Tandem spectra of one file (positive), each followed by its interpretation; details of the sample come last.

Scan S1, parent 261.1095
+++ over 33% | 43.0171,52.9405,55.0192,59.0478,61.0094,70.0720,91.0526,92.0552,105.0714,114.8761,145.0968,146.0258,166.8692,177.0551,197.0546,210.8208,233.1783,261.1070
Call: By mass alone: 59.0478 C3H7O+, 43.0171 C2H3O+. Formula: undetermined. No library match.

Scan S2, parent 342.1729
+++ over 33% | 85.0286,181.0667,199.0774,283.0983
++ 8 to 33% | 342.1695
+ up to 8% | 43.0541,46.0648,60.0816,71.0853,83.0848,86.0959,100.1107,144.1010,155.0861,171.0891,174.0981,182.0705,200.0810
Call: Precursor loses C3H9N to 283.0983. Ranked ion formulas (unconfirmed): C17H28NO4S+ (score 0.62, explains 87%). Top candidate: [M+H]+ of C17H27NO4S. If C17H28NO4S+: assigned ions: 283.0983 C14H19O4S+, 199.0774 C10H15O2S+, 181.0667 C10H13OS+, 155.0861 C12H11+, 85.0286 C4H5O2+, 60.0816 C3H10N+. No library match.

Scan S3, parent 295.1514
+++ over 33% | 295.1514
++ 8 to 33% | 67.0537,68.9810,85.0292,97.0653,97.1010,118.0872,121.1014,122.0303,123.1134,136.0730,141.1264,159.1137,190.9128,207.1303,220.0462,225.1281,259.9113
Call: By mass alone: 121.1014 C9H13+, 118.0872 C5H12NO2+, 97.1010 C7H13+, 97.0653 C6H9O+, 85.0292 C4H5O2+, 67.0537 C5H7+. Formula: undetermined. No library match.

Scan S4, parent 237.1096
+++ over 33% | 119.0850 [C9H11+],121.0635 [C8H9O+],135.0805 [C9H11O+],147.0790 [C10H11O+ (loss of CH7NaO3)],149.0969 [C10H13O+ (loss of CH5NaO3)],177.0910 [C11H13O2+ (loss of H5NaO2)],195.1013 [C11H15O3+ (loss of H3NaO)]
++ 8 to 33% | 67.0555,107.0859 [C8H11+],108.0776,109.0643 [C7H9O+],111.0435 [C6H7O2+],120.9732,121.1000 [C9H13+],137.0943 [C7H14NaO+],191.1038 [C10H16NaO2+ (loss of CH2O2)],191.9117,193.0838 [C9H14NaO3+ (loss of C2H4O)]
Call: Best ion formula, uncertain: C11H18NaO4+. Estimated probability 0.57.

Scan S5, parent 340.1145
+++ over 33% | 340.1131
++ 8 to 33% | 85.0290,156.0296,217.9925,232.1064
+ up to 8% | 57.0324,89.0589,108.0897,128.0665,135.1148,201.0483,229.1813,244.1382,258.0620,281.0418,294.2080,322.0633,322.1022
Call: Precursor loses H2O to 322.1022, C3H9N to 281.0418. By mass alone: 89.0589 C4H9O2+, 85.0290 C4H5O2+, 57.0324 C3H5O+. Possible markers: 89.0589 (polyethylene glycol unit). Formula: undetermined. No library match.

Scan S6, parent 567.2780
+++ over 33% | 391.2448 [C21H36NaO5+],567.2753 [C27H44NaO11+ (precursor)]
++ 8 to 33% | 392.2497
+ up to 8% | 70.0639,71.0678,74.0591,144.0276,278.0226,303.0282,352.1579,353.3266,427.8607,489.2395,499.5999,507.9512,508.1199,531.7841,549.7604
Call: Ion C27H44NaO11+, likely [M+Na]+ of C27H44O11; structure open. A better scan would help confirm this. Estimated probability 0.84.

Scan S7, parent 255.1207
+++ over 33% | 85.0287 [C4H5O2+],135.0801 [C9H11O+],195.1012 [C11H15O3+ (loss of C2H4O2)]
++ 8 to 33% | 149.0949 [C10H13O+],177.0901 [C11H13O2+ (loss of C2H6O3)]
+ up to 8% | 43.0181 [C2H3O+],69.0705 [C5H9+],109.0651,111.0433,117.0695,133.0640 [C9H9O+],135.1134,145.1022,147.0811 [C10H11O+],159.0783,159.1171,173.0948 [C12H13O+ (loss of CH6O4)],191.1067 [C12H15O2+ (loss of CH2O2 + H2O)]
Call: Ion C13H19O5+, likely [M+H]+ of C13H18O5; structure open. Estimated probability 0.86.

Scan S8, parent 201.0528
+++ over 33% | 115.0539 [C9H7+ (loss of C3H2O3)]
++ 8 to 33% | 143.0485 [C10H7O+ (loss of C2H2O2)],159.0416,168.8669,171.0453,201.0524 [C12H9O3+ (precursor)]
+ up to 8% | 67.0553,67.9349,73.9367,86.0980,87.0542,91.0540,101.9317,128.1033,131.0859,151.8664,153.1099,158.0723
Call: Best ion formula, uncertain: C12H9O3+. The call may need more than this one scan. Estimated probability 0.78.
Possible structures for C12H10O4 [M+H-H2O]+ (probability): 0.30 Piperic Acid, O=C(O)C=CC=Cc1ccc2c(c1)OCO2 | 0.70 not listed

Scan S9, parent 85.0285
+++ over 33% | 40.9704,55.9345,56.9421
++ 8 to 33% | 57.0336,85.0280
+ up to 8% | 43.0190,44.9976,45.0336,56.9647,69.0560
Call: Precursor loses CO to 57.0336. By mass alone: 57.0336 C3H5O+. Formula: undetermined. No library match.

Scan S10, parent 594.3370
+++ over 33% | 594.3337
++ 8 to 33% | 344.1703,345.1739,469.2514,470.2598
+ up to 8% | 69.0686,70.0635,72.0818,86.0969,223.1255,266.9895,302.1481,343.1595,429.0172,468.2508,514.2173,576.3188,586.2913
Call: By mass alone: 86.0969 C5H12N+, 72.0818 C4H10N+, 69.0686 C5H9+. Formula: undetermined. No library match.

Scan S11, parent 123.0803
+++ over 33% | 43.0188 [C2H3O+ (loss of C6H8)],55.0542 [C4H7+ (loss of C4H4O)],67.0546 [C5H7+ (loss of C3H4O)],77.0392 [C6H5+ (loss of C2H6O)],81.9378,107.0495 [C7H7O+ (loss of CH4)],123.0803 [C8H11O+ (precursor)]
++ 8 to 33% | 41.0387 [C3H5+ (loss of C5H6O)],42.0415,53.0388 [C4H5+ (loss of C4H6O)],55.0184 [C3H3O+ (loss of C5H8)],65.0402,76.9976,79.0536 [C6H7+ (loss of C2H4O)],83.0492 [C5H7O+ (loss of C3H4)],93.0696 [C7H9+ (loss of CH2O)],95.0837,108.0569 [C7H8O+•]
Call: Ion C8H11O+, likely [M+H]+ of C8H10O; structure open. Estimated probability 0.77.

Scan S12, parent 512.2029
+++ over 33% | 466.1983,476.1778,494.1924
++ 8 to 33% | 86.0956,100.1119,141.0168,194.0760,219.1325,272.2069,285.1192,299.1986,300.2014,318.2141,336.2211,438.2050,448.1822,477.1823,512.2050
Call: Precursor loses H2O to 494.1924, CH2O2 to 466.1983. Ranked ion formulas (unconfirmed): C26H30N3O8+ (score 0.64, explains 88%). Top candidate: [M+H]+ of C26H29N3O8. If C26H30N3O8+: fragments: 494.1924 C26H28N3O7+, 476.1778 C26H26N3O6+, 466.1983 C25H28N3O6+, 219.1325 C9H19N2O4+, 194.0760 C5H12N3O5+, 100.1119 C6H14N+, 86.0956 C5H12N+. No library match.

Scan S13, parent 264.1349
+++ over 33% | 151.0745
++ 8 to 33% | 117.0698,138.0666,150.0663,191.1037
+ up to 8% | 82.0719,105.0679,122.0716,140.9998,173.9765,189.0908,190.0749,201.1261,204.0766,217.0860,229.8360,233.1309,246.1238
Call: Ranked ion formulas (unconfirmed): C13H18N3O3+ (score 0.83, explains 75%). Top candidate: [M+H]+ of C13H17N3O3. If C13H18N3O3+: assigned ions: 246.1238 C13H16N3O2+, 204.0766 C10H10N3O2+, 189.0908 C12H13O2+, 151.0745 C9H11O2+, 150.0663 C7H8N3O+, 138.0666 C6H8N3O+, 122.0716 C6H8N3+, 117.0698 C9H9+. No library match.

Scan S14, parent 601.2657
+++ over 33% | 301.1168 [C16H17N2O4+],301.1529 [C17H21N2O3+]
++ 8 to 33% | 116.0698 [C5H10NO2+],255.1112 [C15H15N2O2+],601.2611 [C33H37N4O7+ (precursor)]
+ up to 8% | 70.0648 [C4H8N+],110.0710,136.0758,186.1201,227.1124,301.2721,302.1215,302.1526 [C21H20NO+],324.1188,368.1259,397.0874,405.2170,527.2371
Call: Best ion formula, uncertain: C33H37N4O7+. Estimated probability 0.84.

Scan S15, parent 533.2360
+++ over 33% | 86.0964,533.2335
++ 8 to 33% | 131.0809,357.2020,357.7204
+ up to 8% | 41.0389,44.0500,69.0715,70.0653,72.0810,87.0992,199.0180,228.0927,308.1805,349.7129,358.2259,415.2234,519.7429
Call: Precursor loses C6H8O6 to 357.2020. By mass alone: 131.0809 C5H11N2O2+, 86.0964 C5H12N+, 72.0810 C4H10N+, 70.0653 C4H8N+, 44.0500 C2H6N+, 41.0389 C3H5+. Possible markers: 86.0964 (leucine or isoleucine immonium). Formula: undetermined. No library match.

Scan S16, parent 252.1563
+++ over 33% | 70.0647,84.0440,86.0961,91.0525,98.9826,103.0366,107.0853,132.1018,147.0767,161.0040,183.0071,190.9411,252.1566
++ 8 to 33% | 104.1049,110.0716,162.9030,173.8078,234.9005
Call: By mass alone: 86.0961 C5H12N+, 84.0440 C4H6NO+, 70.0647 C4H8N+. Possible markers: 86.0961 (leucine or isoleucine immonium), 84.0440 (glutamate or glutamine fragment), 70.0647 (proline immonium). Formula: undetermined. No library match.

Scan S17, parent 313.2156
+++ over 33% | 85.0285 [C4H5O2+]
++ 8 to 33% | 60.0810,255.1579
+ up to 8% | 69.0711,73.0287 [C3H5O2+],83.0860,93.0700,105.0696,135.1174 [C10H15+],144.1015,147.1149,153.1266 [C10H17O+],157.0497,171.1367 [C10H19O2+],253.1910,254.2013,295.2053,313.2136 [C21H29O2+ (precursor)]
Call: Best ion formula, uncertain: C21H29O2+. Estimated probability 0.87.
Possible structures (probability): 0.13 dydrogesterone, CC(=O)C1CCC2C3C=CC4=CC(=O)CCC4(C)C3CCC12C as [M+H]+ | 0.04 Guggulsterone e, CC=C1C(=O)CC2C3CCC4=CC(=O)CCC4(C)C3CCC12C as [M+H]+ | 0.03 hydroxyprogesterone, CC(=O)C1(O)CCC2C3CCC4=CC(=O)CCC4(C)C3CCC21C as [M+H-H2O]+ | 0.80 not listed

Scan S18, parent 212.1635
+++ over 33% | 43.0557,55.0546 [C4H7+],57.0706 [C4H9+],69.0697 [C5H9+],81.0701 [C6H9+],93.0690 [C7H9+],107.0843 [C8H11+],114.0905 [C6H12NO+ (loss of C6H10O)],151.8643
++ 8 to 33% | 41.0397 [C3H5+],43.0425,67.0541 [C5H7+],83.0123 [C4H3O2+],83.0476,86.0618,95.0853 [C7H11+],122.1009,133.1001 [C10H13+ (loss of C2H9NO2)]
Call: Best ion formula, uncertain: C12H22NO2+. Estimated probability 0.80.

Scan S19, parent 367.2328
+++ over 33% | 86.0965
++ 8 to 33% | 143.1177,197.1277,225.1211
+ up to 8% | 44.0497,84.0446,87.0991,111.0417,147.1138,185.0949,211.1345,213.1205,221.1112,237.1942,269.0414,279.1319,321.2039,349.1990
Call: By mass alone: 86.0965 C5H12N+, 84.0446 C4H6NO+. Possible markers: 86.0965 (leucine or isoleucine immonium). Formula: undetermined. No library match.

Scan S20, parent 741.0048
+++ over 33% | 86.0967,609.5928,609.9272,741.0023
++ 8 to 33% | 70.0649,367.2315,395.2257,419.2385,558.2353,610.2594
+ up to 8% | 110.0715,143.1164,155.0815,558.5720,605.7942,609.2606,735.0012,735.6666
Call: By mass alone: 86.0967 C5H12N+, 70.0649 C4H8N+. Possible markers: 86.0967 (leucine or isoleucine immonium), 70.0649 (proline immonium). Formula: undetermined. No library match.

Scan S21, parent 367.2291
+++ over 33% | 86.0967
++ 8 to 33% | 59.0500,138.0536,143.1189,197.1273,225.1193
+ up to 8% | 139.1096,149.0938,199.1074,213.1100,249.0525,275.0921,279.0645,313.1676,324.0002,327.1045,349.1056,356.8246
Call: By mass alone: 86.0967 C5H12N+, 59.0500 C3H7O+. Possible markers: 86.0967 (leucine or isoleucine immonium). Formula: undetermined. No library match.

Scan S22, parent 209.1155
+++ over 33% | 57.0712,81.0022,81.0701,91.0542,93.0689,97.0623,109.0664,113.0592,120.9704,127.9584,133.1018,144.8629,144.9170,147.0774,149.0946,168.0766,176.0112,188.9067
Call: Best ion formula, uncertain: C12H17O3+. The call may need more than this one scan. Some main peaks are unassigned, so the spectrum may be mixed.

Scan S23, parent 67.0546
+++ over 33% | 41.0392 [C3H5+ (loss of C2H2)],65.0387
++ 8 to 33% | 40.0182,67.0543 [C5H7+ (precursor)]
+ up to 8% | 41.0654,65.0614
Call: Best ion formula, uncertain: C5H7+. Estimated probability 0.89.

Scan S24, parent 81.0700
+++ over 33% | 41.0388 [C3H5+ (loss of C3H4)],53.0391 [C4H5+ (loss of C2H4)],79.0538
++ 8 to 33% | 55.0548 [C4H7+ (loss of C2H2)],77.0388,81.0689 [C6H9+ (precursor)]
+ up to 8% | 62.9624,66.0440,79.0877
Call: Best ion formula, uncertain: C6H9+. Estimated probability 0.73.

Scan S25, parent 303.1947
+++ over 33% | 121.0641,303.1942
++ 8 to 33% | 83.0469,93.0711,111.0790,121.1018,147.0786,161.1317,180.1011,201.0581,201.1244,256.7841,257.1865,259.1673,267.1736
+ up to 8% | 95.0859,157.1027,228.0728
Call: The ion is C19H27O3+.

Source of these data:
Organism: Homo sapiens
MS platform: 6545 Q-TOF LC/MS
Study: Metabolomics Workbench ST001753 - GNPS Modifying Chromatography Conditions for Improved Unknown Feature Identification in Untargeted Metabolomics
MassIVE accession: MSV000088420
